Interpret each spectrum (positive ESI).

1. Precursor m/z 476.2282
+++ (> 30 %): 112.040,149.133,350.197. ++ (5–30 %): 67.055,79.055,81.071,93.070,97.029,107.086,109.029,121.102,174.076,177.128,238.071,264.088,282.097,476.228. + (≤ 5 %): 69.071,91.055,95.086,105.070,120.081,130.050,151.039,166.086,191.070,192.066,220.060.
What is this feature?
Fragments with one fitting formula: 174.076 C7H12NO4+, 149.133 C11H17+, 121.102 C9H13+, 112.040 C5H6NO2+, 109.029 C6H5O2+, 107.086 C8H11+, 97.029 C5H5O2+, 93.070 C7H9+. Elutes at 209 s.

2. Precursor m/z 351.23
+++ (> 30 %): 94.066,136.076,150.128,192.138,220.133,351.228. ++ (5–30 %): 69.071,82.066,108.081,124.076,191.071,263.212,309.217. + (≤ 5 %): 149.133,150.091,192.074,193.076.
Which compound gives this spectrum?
Fragments with one fitting formula: 150.128 C10H16N+, 136.076 C8H10NO+, 124.076 C7H10NO+, 108.081 C7H10N+, 94.066 C6H8N+. Elutes at 210 s.

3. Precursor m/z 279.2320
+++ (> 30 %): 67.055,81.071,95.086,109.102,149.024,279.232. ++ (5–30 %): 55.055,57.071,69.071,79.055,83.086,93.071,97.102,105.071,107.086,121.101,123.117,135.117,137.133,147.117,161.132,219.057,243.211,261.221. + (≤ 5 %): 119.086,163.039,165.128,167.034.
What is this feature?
Fragments with one fitting formula: 147.117 C11H15+, 137.133 C10H17+, 135.117 C10H15+, 123.117 C9H15+, 121.101 C9H13+, 109.102 C8H13+, 107.086 C8H11+, 105.071 C8H9+, 97.102 C7H13+, 95.086 C7H11+, 93.071 C7H9+, 83.086 C6H11+. Elutes at 211 s.

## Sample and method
Species: Nigrospora oryzae
MS platform: Q Exactive Plus
Preparation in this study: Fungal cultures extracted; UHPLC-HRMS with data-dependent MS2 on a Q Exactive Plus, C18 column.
Method: UHPLC-HRMS ddMS2 C18 Q Exactive Plus
Data set: environmental fungi dataset 01
